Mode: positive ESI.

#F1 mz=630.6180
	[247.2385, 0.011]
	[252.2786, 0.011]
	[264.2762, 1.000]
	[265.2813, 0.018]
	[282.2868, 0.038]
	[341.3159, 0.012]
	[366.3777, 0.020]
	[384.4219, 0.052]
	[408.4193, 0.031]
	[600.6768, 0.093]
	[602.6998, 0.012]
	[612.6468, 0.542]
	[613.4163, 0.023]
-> Tentative composition C42H80NO2+. A better scan would help confirm this. Some main peaks are unassigned, so the spectrum may be mixed. Retention time: 3433 s.

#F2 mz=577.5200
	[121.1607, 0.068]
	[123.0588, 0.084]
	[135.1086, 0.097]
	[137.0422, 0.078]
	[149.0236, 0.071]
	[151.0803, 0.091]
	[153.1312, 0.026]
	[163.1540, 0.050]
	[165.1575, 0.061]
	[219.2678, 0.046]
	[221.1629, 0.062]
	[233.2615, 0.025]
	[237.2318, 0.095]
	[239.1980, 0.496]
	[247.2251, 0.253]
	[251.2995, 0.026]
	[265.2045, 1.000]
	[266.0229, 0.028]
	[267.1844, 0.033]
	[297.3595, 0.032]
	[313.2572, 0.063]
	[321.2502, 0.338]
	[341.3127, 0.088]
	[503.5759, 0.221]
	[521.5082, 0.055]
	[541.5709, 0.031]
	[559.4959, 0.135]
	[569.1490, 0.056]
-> Ion formula C37H69O4+; adduct and structure open. A better scan would help confirm this. Retention time: 3436 s.

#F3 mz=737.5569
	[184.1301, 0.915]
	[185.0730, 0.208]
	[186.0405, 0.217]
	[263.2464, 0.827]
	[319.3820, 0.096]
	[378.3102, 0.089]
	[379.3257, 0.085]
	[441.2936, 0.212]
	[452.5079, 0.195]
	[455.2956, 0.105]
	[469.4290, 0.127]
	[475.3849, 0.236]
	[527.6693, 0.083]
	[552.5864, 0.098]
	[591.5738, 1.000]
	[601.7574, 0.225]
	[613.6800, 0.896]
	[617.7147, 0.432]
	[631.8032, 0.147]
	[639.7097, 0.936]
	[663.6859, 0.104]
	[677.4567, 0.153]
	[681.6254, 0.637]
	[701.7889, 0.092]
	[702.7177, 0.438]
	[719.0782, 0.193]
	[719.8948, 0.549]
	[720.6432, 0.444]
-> Tentative composition C42H78N2O6P+. A better scan would help confirm this. Some main peaks are unassigned, so the spectrum may be mixed. Retention time: 3430 s.

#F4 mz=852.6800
	[124.9996, 0.019]
	[184.0730, 1.000] <C5H15NO4P+>
	[185.0768, 0.018]
	[852.6803, 0.352] <precursor>
-> Likely formula C50H94NO7P ([M+H]+, ion C50H95NO7P+). Likely class: Glycerophospholipids. Retention time: 3418 s.

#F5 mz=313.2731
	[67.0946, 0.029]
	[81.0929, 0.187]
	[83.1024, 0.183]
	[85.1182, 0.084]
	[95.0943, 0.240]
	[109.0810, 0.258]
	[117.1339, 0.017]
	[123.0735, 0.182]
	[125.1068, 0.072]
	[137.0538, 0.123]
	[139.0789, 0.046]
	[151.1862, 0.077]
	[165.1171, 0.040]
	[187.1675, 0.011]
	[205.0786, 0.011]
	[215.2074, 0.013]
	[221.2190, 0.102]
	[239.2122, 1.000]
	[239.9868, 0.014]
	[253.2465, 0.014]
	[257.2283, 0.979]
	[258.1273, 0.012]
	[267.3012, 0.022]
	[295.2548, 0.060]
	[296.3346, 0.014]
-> Tentative composition C19H37O3+. A better scan would help confirm this. Some main peaks are unassigned, so the spectrum may be mixed. Retention time: 3399 s.

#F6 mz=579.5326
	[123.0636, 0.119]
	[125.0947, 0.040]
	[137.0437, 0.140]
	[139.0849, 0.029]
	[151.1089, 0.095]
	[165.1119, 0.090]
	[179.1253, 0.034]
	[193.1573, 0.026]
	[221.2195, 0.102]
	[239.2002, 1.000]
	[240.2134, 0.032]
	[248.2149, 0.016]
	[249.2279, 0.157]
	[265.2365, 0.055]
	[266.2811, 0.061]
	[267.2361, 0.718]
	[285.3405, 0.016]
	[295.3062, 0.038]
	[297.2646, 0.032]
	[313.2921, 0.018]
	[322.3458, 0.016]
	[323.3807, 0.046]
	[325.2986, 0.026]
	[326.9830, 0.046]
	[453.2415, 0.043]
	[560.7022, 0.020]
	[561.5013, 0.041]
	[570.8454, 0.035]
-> Ion formula C37H71O4+; adduct and structure open. A better scan would help confirm this. Retention time: 3429 s.

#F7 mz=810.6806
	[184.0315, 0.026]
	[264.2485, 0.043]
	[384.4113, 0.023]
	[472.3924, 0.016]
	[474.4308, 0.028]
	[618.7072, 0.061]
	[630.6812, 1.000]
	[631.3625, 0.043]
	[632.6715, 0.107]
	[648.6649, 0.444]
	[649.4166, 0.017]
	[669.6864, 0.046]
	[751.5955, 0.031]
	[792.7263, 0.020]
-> Tentative composition C48H92NO8+. A better scan would help confirm this. Retention time: 3409 s.

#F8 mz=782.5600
	[124.9997, 0.017]
	[146.9816, 0.182] <C2H5NaO4P+>
	[184.0731, 1.000]
	[264.2684, 0.018]
	[363.2891, 0.011]
	[391.3203, 0.011]
	[577.5185, 0.081]
	[599.5005, 0.132]
	[723.4922, 0.022]
-> Tentative composition C42H82NNaO8P+. Likely class: Glycerophospholipids. Retention time: 3451 s.

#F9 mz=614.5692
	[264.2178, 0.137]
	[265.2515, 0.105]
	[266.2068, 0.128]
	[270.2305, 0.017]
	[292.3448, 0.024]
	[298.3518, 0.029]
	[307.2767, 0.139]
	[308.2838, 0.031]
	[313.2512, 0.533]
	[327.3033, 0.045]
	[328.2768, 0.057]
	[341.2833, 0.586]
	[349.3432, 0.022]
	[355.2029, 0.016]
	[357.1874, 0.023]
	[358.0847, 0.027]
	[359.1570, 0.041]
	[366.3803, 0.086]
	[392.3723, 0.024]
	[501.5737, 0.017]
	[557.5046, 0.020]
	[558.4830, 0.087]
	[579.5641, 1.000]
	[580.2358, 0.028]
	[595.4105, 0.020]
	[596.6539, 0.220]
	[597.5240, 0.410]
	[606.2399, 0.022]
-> Tentative composition C37H76NO5+. Retention time: 3428 s.

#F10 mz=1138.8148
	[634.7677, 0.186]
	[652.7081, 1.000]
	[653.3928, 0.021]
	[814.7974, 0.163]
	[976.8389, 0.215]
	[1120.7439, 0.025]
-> Tentative composition C60H116NO18+. A better scan would help confirm this. Retention time: 3401 s.

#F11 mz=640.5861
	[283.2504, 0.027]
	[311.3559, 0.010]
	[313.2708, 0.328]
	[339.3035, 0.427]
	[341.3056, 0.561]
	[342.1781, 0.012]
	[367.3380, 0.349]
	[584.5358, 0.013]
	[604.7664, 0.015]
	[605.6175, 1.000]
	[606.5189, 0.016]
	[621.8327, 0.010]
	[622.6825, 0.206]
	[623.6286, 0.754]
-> Ion formula C39H78NO5+; adduct and structure open. Some main peaks are unassigned, so the spectrum may be mixed. Retention time: 3408 s.

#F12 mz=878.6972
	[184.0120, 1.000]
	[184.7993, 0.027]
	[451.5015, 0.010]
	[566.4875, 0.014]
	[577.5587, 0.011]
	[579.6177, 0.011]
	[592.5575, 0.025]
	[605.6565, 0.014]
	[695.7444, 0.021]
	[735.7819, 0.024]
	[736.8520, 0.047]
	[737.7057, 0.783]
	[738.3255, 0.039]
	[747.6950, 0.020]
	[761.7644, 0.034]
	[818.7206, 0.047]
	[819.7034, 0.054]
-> Tentative composition C52H97NO7P+. A better scan would help confirm this. Retention time: 3467 s.

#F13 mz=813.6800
	[184.0067, 1.000]
	[184.9813, 0.015]
	[627.6630, 0.025]
	[628.5645, 0.290]
	[629.6262, 0.014]
	[632.6755, 0.017]
	[633.7285, 0.017]
	[650.7191, 0.042] <C44H92NO+ loss of C3H2NO5P>
	[651.7371, 0.086]
	[672.7714, 0.026]
	[715.6433, 0.062] <C42H88N2O4P+ loss of C5H6O2>
	[726.6011, 0.013]
	[753.6168, 0.125] <C45H86O6P+ loss of C2H8N2>
	[754.6080, 0.080] <C44H85NO6P+ loss of C3H9N>
	[755.6251, 0.014]
	[795.7059, 0.253]
-> Tentative composition C47H94N2O6P+. A better scan would help confirm this. Retention time: 3394 s.

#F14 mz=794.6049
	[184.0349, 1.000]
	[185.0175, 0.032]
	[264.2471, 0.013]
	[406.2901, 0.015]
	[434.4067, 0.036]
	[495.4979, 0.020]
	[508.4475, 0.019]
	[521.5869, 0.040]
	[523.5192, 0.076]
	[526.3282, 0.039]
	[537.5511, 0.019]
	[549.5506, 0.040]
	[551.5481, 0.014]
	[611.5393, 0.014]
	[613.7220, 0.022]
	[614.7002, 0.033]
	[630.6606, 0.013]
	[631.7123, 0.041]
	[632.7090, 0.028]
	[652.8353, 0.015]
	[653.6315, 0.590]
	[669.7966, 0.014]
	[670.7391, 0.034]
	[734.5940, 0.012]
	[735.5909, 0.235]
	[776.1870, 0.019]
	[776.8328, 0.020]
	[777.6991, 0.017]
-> Tentative composition C46H85NO7P+. A better scan would help confirm this. Retention time: 3429 s.

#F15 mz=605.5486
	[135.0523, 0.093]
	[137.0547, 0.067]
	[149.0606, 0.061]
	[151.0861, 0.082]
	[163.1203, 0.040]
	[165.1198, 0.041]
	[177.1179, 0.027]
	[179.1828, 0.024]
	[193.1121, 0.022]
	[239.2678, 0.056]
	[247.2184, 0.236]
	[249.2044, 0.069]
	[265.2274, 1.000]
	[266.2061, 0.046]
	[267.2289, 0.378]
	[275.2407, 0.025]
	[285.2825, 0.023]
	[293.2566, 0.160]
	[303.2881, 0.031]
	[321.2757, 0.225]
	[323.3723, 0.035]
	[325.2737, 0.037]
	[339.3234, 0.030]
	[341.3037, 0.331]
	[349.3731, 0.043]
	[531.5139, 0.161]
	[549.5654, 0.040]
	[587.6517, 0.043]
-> Tentative composition C39H73O4+. Retention time: 3416 s.

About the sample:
Sample origin: Homo sapiens
MS platform: LTQ Orbitrap Velos
Preparation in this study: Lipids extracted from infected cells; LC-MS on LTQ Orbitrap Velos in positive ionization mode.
Treatment: mock infection
Dose: MOI 5
Time: 60 h post-infection
Material: cells
Strain: 2B4
Method: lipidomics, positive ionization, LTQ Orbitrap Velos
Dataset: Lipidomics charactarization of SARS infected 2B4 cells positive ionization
